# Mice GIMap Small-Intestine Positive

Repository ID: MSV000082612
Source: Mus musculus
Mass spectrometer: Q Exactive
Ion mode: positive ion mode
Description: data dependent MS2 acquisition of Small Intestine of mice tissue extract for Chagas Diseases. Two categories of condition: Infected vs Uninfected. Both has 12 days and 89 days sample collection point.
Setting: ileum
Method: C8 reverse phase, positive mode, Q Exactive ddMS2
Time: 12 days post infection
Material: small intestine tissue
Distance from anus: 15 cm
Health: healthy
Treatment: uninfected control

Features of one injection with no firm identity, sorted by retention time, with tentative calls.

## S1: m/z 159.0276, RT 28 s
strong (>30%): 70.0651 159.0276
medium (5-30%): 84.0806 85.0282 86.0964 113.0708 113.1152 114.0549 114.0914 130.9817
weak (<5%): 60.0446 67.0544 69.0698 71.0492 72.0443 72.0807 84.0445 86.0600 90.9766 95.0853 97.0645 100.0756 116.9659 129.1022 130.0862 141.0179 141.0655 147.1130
Best ion formula, uncertain: C5H4N4NaO+. Possibly formed in the source.

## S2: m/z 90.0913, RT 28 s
strong (>30%): 72.0807 [C4H10N+ (loss of H2O)] 90.0912 [C4H12NO+ (precursor)]
medium (5-30%): 70.0651
weak (<5%): 56.9650 57.0574 72.0444
Tentatively Dimethylethanolamine, CN(C)CCO or a related isomer (C4H11NO, [M+H]+). Estimated probability 0.52.
Candidates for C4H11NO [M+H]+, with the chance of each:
  Dimethylethanolamine, CN(C)CCO: 0.45
  something else: 0.55

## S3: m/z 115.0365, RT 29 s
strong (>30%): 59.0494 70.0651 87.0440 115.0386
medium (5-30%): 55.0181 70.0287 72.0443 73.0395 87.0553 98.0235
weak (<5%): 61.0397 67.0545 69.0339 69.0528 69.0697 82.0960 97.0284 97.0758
Low-mass fragments fit 73.0395 C2H5N2O+, 70.0287 C3H4NO+, 59.0494 C3H7O+.
